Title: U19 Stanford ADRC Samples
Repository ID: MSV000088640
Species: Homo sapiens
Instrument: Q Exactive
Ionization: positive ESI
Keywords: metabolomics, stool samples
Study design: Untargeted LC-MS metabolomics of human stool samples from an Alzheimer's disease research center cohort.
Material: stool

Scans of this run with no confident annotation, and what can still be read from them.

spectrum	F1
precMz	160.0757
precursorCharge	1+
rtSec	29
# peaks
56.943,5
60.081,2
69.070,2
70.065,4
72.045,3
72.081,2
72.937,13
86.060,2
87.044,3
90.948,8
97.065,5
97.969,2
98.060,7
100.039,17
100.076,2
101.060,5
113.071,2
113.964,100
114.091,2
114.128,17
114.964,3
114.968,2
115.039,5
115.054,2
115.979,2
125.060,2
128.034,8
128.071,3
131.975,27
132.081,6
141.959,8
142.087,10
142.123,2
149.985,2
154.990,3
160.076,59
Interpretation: Ion formula C10H10NO+; adduct and structure open. This ion alone may not settle the call. Much of the strong signal is not assigned to this ion.

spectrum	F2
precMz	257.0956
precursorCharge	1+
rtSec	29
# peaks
55.055,5 [C4H7+]
70.066,9 [C4H8N+ loss of C7H9NO3S]
71.049,5 [C4H7O+ loss of C7H10N2O2S]
72.081,4 [C4H10N+ loss of C7H7NO3S]
81.034,5 [C5H5O+ loss of C6H12N2O2S]
83.049,5 [C5H7O+ loss of C6H10N2O2S]
84.081,19 [C5H10N+ loss of C6H7NO3S]
86.097,6 [C5H12N+ loss of C6H5NO3S]
89.042,9 [C4H9S+ loss of C7H8N2O3]
98.060,5 [C5H8NO+ loss of C6H9NO2S]
99.044,6 [C5H7O2+ loss of C6H10N2OS]
100.076,5 [C5H10NO+ loss of C6H7NO2S]
101.060,5 [C5H9O2+ loss of C6H8N2OS]
111.044,7 [C6H7O2+ loss of C5H10N2OS]
114.091,4 [C6H12NO+ loss of C5H5NO2S]
124.076,8 [C7H10NO+ loss of C4H7NO2S]
125.107,5 [C7H13N2+ loss of C4H4O3S]
126.055,5 [C6H8NO2+ loss of C5H9NOS]
128.071,12 [C6H10NO2+ loss of C5H7NOS]
138.055,5 [C7H8NO2+ loss of C4H9NOS]
141.066,31 [C6H9N2O2+ loss of C5H8OS]
146.093,11
166.098,9
180.048,9 [C9H10NOS+ loss of C2H7NO2]
209.128,7 [C11H17N2O2+ loss of OS]
221.118,4
221.128,21
226.053,100 [C10H12NO3S+ loss of CH5N]
227.057,13
238.107,5
239.102,8
239.139,28
240.123,5
240.134,4
240.160,4
257.096,58 [C11H17N2O3S+ (precursor)]
Interpretation: C11H17N2O3S+; most likely C11H16N2O3S as [M+H]+. No structure assigned. Estimated probability 0.86.
Candidates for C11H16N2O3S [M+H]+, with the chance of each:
- Ozolinone, CN1C(=O)C(N2CCCCC2)SC1=CC(=O)O 0.33
- not listed 0.67

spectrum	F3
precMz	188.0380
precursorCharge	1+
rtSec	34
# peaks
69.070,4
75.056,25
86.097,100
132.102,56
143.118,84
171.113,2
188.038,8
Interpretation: Unassigned.

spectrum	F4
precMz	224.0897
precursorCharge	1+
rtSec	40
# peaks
55.055,9 [C4H7+ loss of C5H8NNaO4]
58.066,24 [C3H8N+ loss of C6H7NaO4]
60.081,10 [C3H10N+ loss of C6H5NaO4]
79.054,17 [C6H7+ loss of C3H8NNaO4]
91.054,7 [C7H7+ loss of C2H8NNaO4]
93.070,50 [C7H9+ loss of C2H6NNaO4]
95.049,6 [C6H7O+ loss of C3H8NNaO3]
101.060,26 [C5H9O2+ loss of C4H6NNaO2]
107.049,21 [C7H7O+ loss of C2H8NNaO3]
108.045,8 [C6H6NO+ loss of C3H9NaO3]
113.964,25
118.086,12 [C5H12NO2+ loss of C4H3NaO2]
119.049,7 [C8H7O+ loss of CH8NNaO3]
120.081,27 [C8H10N+ loss of CH5NaO4]
121.065,32 [C8H9O+ loss of CH6NNaO3]
123.044,6 [C7H7O2+ loss of C2H8NNaO2]
123.092,11
124.076,8 [C7H10NO+ loss of C2H5NaO3]
125.071,8
126.055,10 [C6H8NO2+ loss of C3H7NaO2]
137.965,6
141.959,28
146.058,13 [C7H9NNaO+ loss of C2H6O3]
155.975,21
159.969,19
165.055,61 [C9H9O3+ loss of H6NNaO]
166.058,7
177.957,10
180.066,12
197.081,13
200.973,16
206.080,8
206.118,6
207.113,7
208.098,6
224.090,100 [C9H15NNaO4+ (precursor)]
Interpretation: Best ion formula, uncertain: C9H15NNaO4+. This ion alone may not settle the call. Estimated probability 0.89.

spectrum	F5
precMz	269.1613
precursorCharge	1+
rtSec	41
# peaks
55.055,12 [C4H7+]
69.045,19 [C3H5N2+]
70.065,17 [C4H8N+ loss of C8H13N3O3]
81.034,10 [C5H5O+ loss of C7H16N4O2]
83.061,13 [C4H7N2+ loss of C8H14N2O3]
84.056,8 [C3H6N3+ loss of C9H15NO3]
99.044,8 [C5H7O2+ loss of C7H14N4O]
101.060,32 [C5H9O2+ loss of C7H12N4O]
109.101,12 [C8H13+ loss of C4H8N4O3]
111.044,9 [C6H7O2+ loss of C6H14N4O]
116.071,8 [C5H10NO2+ loss of C7H11N3O]
121.065,84 [C8H9O+ loss of C4H12N4O2]
123.080,9 [C8H11O+ loss of C4H10N4O2]
127.039,27 [C6H7O3+ loss of C6H14N4]
132.066,11 [C5H10NO3+ loss of C7H11N3]
136.087,71 [C7H10N3+ loss of C5H11NO3]
137.046,8 [C5H5N4O+ loss of C7H16O2]
138.103,19 [C7H12N3+ loss of C5H9NO3]
151.087,9 [C8H11N2O+ loss of C4H10N2O2]
153.041,28 [C5H5N4O2+ loss of C7H16O]
154.098,11 [C7H12N3O+ loss of C5H9NO2]
156.027,8
164.082,9 [C8H10N3O+ loss of C4H11NO2]
169.097,43 [C8H13N2O2+ loss of C4H8N2O]
180.102,7 [C10H14NO2+ loss of C2H7N3O]
181.109,68 [C8H13N4O+ loss of C4H8O2]
183.113,10
199.119,55 [C8H15N4O2+ loss of C4H6O]
207.114,7 [C11H15N2O2+ loss of CH6N2O]
211.061,27
226.072,7
251.139,27
251.150,20 [C12H19N4O2+ loss of H2O]
252.123,78
252.143,7
269.161,100 [C12H21N4O3+ (precursor)]
Interpretation: Best ion formula, uncertain: C12H21N4O3+. Estimated probability 0.53.

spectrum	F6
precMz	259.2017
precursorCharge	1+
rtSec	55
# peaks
57.070,4 [C4H9+]
71.050,4 [C4H7O+ loss of C9H20N2O2]
74.097,3 [C4H12N+ loss of C9H15NO3]
83.049,4 [C5H7O+ loss of C8H20N2O2]
84.081,23 [C5H10N+ loss of C8H17NO3]
85.065,5 [C5H9O+ loss of C8H18N2O2]
86.096,10 [C5H12N+ loss of C8H15NO3]
91.890,3
97.065,5 [C6H9O+ loss of C7H18N2O2]
99.044,5 [C5H7O2+ loss of C8H20N2O]
101.060,5 [C5H9O2+ loss of C8H18N2O]
101.071,8 [C4H9N2O+ loss of C9H18O2]
107.086,3 [C8H11+ loss of C5H16N2O3]
109.065,4 [C7H9O+ loss of C6H18N2O2]
114.128,5 [C7H16N+ loss of C6H11NO3]
121.065,5 [C8H9O+ loss of C5H18N2O2]
123.081,4 [C8H11O+ loss of C5H16N2O2]
124.039,5 [C6H6NO2+ loss of C7H21NO]
125.096,3 [C8H13O+ loss of C5H14N2O2]
129.066,3 [C5H9N2O2+ loss of C8H18O]
130.087,17 [C6H12NO2+ loss of C7H15NO]
130.123,5 [C7H16NO+ loss of C6H11NO2]
132.102,5 [C6H14NO2+ loss of C7H13NO]
137.097,5 [C9H13O+ loss of C4H14N2O2]
143.107,10 [C8H15O2+ loss of C5H12N2O]
153.160,3
166.123,3 [C10H16NO+ loss of C3H11NO2]
175.119,3
175.144,31 [C8H19N2O2+ loss of C5H8O]
176.147,4
179.107,3
195.102,3
202.144,3 [C10H20NO3+ loss of C3H7N]
225.113,4
243.123,4
259.202,100 [C13H27N2O3+ (precursor)]
Interpretation: Best ion formula, uncertain: C13H27N2O3+. Estimated probability 0.57.

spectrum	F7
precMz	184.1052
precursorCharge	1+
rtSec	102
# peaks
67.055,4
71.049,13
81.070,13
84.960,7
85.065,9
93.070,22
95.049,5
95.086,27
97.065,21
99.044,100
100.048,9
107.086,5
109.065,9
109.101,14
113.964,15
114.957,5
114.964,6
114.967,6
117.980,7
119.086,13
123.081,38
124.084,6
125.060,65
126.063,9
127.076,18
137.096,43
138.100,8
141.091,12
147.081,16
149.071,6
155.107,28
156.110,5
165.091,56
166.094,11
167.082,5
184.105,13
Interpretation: C10H15O3+; most likely C10H14O3 as [M+H]+. No structure assigned. The selected precursor is its M+1 isotope peak. Estimated probability 0.79.

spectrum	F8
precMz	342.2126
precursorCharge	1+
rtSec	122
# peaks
54.979,4
70.065,17 [C4H8N+]
84.081,11 [C5H10N+]
86.097,31 [C5H12N+]
87.044,9 [C4H7O2+]
89.060,13 [C4H9O2+]
98.060,4 [C5H8NO+]
105.034,23 [C7H5O+]
110.060,7 [C6H8NO+]
116.071,100 [C5H10NO2+]
133.086,15 [C6H13O3+]
141.103,10
144.081,15 [C10H10N+ loss of C4H22O8]
155.118,12
163.075,45 [C10H11O2+ loss of C4H21NO6]
177.113,6 [C8H17O4+ loss of C6H15NO4]
183.113,12
200.140,43
201.124,34
216.102,5
228.134,9
249.169,4 [C12H25O5+ loss of C2H7NO3]
261.278,5
303.006,6
Interpretation: Best ion formula, uncertain: C14H32NO8+. A better scan would help confirm this. Estimated probability 0.79.
